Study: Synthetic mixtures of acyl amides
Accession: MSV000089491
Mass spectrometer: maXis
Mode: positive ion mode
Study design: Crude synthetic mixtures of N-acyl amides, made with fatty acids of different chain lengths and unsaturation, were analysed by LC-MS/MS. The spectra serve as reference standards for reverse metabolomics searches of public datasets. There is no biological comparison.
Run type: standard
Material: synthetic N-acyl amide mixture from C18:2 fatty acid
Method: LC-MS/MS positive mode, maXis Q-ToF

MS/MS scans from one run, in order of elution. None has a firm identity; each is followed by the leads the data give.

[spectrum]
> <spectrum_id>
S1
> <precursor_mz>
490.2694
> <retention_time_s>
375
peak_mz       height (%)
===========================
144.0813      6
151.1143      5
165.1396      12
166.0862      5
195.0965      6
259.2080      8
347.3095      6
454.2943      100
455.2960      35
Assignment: Ion formula probably C26H42ClNNaO4+.

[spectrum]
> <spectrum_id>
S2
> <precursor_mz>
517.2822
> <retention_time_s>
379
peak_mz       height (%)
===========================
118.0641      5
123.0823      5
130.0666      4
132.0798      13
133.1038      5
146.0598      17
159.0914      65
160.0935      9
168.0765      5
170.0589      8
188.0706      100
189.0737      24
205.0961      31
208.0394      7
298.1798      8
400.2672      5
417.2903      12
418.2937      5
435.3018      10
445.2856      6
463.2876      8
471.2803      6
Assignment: C30H37N4O4+; most likely C30H36N4O4 as [M+H]+. No structure assigned. Confidence 0.76.
Annotated peaks: 445.2856: C29H37N2O2+ (CN2O2 lost); 417.2903: C28H37N2O+ (C2N2O3 lost); 298.1798: C19H24NO2+; 205.0961: C11H13N2O2+; 188.0706: C11H10NO2+; 170.0589: C11H8NO+; 168.0765: C7H10N3O2+; 159.0914: C10H11N2+; 146.0598: C9H8NO+; 132.0798: C9H10N+; 118.0641: C8H8N+
Ranked candidates for C30H36N4O4 [M+H]+: 20% CCCCCCCC(=O)NC(Cc1c[nH]c2ccccc12)C(=O)NC(Cc1c[nH]c2ccccc12)C(=O)O (in silico); 80% other

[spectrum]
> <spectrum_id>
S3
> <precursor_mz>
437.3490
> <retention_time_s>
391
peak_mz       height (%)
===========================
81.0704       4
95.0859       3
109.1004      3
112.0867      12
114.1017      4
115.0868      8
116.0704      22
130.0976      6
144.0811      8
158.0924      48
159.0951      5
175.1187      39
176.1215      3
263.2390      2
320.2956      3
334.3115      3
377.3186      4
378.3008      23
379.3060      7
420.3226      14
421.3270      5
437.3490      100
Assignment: A weak lead: FA 18:2 amide of arginine, C24H44N4O3, [M+H]+. Confidence 0.50.
Annotated peaks: 437.3490: precursor; 420.3226: C24H42N3O3+ (NH3 lost); 378.3008: C23H40NO3+ (CH5N3 lost); 320.2956: C21H38NO+; 175.1187: C6H15N4O2+; 158.0924: C6H12N3O2+; 144.0811: C10H10N+; 130.0976: C5H12N3O+; 116.0704: C5H10NO2+; 115.0868: C5H11N2O+; 114.1017: C5H12N3+; 112.0867: C5H10N3+; 109.1004: C8H13+; 95.0859: C7H11+; 81.0704: C6H9+

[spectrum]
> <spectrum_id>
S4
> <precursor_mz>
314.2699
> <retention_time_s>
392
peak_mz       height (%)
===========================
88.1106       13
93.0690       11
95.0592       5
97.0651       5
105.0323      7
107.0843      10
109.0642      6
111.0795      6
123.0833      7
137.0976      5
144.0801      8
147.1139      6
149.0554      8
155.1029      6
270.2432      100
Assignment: Ion formula probably C18H36NO3+. Confidence 0.80.
Annotated peaks: 270.2432: C16H32NO2+ (C2H4O lost); 111.0795: C7H11O+; 109.0642: C7H9O+; 97.0651: C6H9O+; 93.0690: C7H9+

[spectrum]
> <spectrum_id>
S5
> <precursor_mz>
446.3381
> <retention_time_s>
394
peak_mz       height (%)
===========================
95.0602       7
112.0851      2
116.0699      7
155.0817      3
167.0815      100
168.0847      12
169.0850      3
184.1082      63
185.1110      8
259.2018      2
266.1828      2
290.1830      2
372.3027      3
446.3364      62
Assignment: C26H44N3O3+; most likely C26H43N3O3 as [M+H]+. No structure assigned. This scan alone may not settle the call. Confidence 0.71.
Annotated peaks: 446.3364: precursor; 184.1082: C8H14N3O2+; 167.0815: C8H11N2O2+; 116.0699: C5H10NO2+; 95.0602: C5H7N2+
Ranked candidates for C26H43N3O3 [M+H]+: 11% His-C20:2, CCCCCC=CCC=CCCCCCCCCCC(=O)NC(Cc1ncc[nH]1)C(=O)O; 89% other

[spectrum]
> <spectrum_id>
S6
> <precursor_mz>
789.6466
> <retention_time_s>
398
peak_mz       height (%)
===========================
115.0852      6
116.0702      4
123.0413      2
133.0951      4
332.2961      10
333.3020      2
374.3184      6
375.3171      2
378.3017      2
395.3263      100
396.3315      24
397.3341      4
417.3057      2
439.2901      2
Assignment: C46H85N4O6+; most likely C23H42N2O3 as [2M+H]+. No structure assigned. This ion alone may not settle the call. Confidence 0.78.
Annotated peaks: 395.3263: C23H43N2O3+

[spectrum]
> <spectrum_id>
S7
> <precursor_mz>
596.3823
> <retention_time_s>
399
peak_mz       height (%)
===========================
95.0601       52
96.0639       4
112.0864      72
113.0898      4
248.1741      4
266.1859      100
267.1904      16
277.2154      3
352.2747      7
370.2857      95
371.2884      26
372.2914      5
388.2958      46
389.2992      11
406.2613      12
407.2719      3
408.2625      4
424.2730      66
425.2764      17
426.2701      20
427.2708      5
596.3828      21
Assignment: Fragments with one fitting formula: 112.0864 C5H10N3+, 95.0601 C5H7N2+. No formula scored well. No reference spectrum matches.

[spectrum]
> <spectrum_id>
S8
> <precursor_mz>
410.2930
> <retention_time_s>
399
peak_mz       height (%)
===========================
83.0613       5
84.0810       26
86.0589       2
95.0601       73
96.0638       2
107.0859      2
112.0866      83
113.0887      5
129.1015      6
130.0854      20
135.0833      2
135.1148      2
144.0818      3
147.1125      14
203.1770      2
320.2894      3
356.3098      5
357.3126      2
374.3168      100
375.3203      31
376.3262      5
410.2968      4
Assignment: Fragments with one fitting formula: 147.1125 C6H15N2O2+, 112.0866 C5H10N3+, 95.0601 C5H7N2+, 84.0810 C5H10N+. Often a marker: 84.0810 (lysine or pipecolate immonium); isomers are possible. No formula scored well. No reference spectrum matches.

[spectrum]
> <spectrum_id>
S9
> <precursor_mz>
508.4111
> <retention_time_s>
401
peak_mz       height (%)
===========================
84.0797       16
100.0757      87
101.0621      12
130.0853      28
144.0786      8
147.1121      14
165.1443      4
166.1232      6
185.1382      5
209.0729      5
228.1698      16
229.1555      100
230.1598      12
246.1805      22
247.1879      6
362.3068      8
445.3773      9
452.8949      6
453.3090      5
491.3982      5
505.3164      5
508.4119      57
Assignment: Ion formula probably C29H54N3O4+. Confidence 0.79.
Annotated peaks: 508.4119: precursor; 445.3773: C28H49N2O2+ (CH5NO2 lost); 246.1805: C11H24N3O3+; 228.1698: C11H22N3O2+; 166.1232: C10H16NO+; 147.1121: C6H15N2O2+; 130.0853: C6H12NO2+; 100.0757: C5H10NO+; 84.0797: C5H10N+

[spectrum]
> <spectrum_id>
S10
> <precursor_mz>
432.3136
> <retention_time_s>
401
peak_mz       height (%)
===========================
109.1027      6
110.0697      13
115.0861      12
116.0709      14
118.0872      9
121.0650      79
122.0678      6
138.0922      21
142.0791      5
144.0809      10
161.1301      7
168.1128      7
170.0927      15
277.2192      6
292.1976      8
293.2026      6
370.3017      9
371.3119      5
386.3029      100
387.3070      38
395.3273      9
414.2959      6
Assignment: Fragments with one fitting formula: 168.1128 C8H14N3O+, 144.0809 C10H10N+, 121.0650 C8H9O+, 116.0709 C5H10NO2+, 115.0861 C5H11N2O+. No formula scored well. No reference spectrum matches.

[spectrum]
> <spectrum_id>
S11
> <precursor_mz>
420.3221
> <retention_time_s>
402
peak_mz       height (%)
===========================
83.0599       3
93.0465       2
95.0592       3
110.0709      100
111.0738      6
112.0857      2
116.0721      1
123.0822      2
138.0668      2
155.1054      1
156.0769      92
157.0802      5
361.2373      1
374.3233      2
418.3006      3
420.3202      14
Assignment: A weak lead: FA 18:1 amide of histidine, C24H41N3O3, [M+H]+. Confidence 0.54.
Annotated peaks: 420.3202: precursor; 156.0769: C6H10N3O2+; 110.0709: C5H8N3+

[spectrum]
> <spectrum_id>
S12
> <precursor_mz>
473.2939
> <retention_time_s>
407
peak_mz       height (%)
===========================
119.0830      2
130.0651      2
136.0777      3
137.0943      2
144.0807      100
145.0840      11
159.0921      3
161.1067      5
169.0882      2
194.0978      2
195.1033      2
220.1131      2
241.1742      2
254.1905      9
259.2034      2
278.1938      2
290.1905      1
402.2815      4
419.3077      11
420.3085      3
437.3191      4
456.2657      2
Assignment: Fragments with one fitting formula: 144.0807 C10H10N+. Formula candidates: C26H41N4O2S+ (score 0.12, explains 76%). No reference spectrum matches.

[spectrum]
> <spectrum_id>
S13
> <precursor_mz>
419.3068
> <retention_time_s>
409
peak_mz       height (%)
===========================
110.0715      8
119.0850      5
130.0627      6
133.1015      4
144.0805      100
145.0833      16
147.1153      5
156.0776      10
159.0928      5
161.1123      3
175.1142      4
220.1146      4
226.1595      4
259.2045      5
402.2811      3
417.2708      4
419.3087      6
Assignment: Fragments with one fitting formula: 144.0805 C10H10N+, 119.0850 C9H11+. No formula scored well. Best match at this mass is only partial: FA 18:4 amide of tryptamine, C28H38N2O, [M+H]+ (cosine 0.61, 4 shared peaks).

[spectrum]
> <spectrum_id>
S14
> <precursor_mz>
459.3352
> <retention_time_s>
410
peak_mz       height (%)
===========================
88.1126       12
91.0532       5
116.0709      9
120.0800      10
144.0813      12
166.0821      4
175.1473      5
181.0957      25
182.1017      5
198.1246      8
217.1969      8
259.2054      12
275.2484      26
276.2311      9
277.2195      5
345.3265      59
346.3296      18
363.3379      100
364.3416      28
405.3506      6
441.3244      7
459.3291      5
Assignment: Fragments with one fitting formula: 144.0813 C10H10N+, 120.0800 C8H10N+, 116.0709 C5H10NO2+, 88.1126 C5H14N+. Formula candidates: C24H48N2O4P+ (score 0.13, explains 71%). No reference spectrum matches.

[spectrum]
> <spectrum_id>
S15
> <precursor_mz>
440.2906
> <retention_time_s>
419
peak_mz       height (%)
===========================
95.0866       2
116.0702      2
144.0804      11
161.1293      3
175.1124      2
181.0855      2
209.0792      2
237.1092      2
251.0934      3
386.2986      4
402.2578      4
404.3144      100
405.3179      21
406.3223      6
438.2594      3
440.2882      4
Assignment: C23H44ClNNaO3+; most likely C23H44ClNO3 as [M+Na]+. No structure assigned. Confidence 0.76.
Annotated peaks: 440.2882: precursor; 404.3144: C23H43NNaO3+ (HCl lost)
Ranked candidates for C23H44ClNO3 [M+Na]+: 26% Columbamide H, CCCCCCCCC(Cl)CCCCC=CCCC(=O)N(C)C(CO)COC; 4% methyl 3-chloro-2-hydroxyiminodocosanoate, CCCCCCCCCCCCCCCCCCCC(Cl)C(=NO)C(=O)OC; 70% other
